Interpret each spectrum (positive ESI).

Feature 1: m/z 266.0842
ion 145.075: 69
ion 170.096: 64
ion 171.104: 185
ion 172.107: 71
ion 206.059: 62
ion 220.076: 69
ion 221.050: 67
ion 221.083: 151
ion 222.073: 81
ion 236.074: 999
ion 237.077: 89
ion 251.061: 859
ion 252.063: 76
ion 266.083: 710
[M+H]+ of C13H15NO3S; a weak lead is [5-(dimethylamino)naphthalen-1-yl]sulfonylmethanol, CN(C)c1cccc2c(S(=O)(=O)CO)cccc12 or something close to it. Class: Naphthalenes. Elutes at 21.3 min.
Ranked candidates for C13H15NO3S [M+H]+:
[5-(dimethylamino)naphthalen-1-yl]sulfonylmethanol, CN(C)c1cccc2c(S(=O)(=O)CO)cccc12 0.27
none of these 0.73

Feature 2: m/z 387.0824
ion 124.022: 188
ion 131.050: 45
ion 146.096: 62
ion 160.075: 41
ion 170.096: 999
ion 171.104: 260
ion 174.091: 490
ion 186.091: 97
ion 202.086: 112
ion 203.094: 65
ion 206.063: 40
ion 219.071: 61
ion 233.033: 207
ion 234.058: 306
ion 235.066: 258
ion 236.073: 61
Candidate ion formulas, none certain: C19H19N2O3S2+ (100% of fragment height). Elutes at 21.9 min.

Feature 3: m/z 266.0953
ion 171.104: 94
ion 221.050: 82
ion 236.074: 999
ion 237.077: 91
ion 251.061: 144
Reads as metal adduct ion. Elutes at 21.9 min.

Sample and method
Source given for the study: environmental samples
Study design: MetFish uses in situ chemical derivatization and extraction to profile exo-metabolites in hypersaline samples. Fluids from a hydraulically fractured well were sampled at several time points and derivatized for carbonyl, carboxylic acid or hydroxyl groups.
Method: carbonyl derivatization
Study: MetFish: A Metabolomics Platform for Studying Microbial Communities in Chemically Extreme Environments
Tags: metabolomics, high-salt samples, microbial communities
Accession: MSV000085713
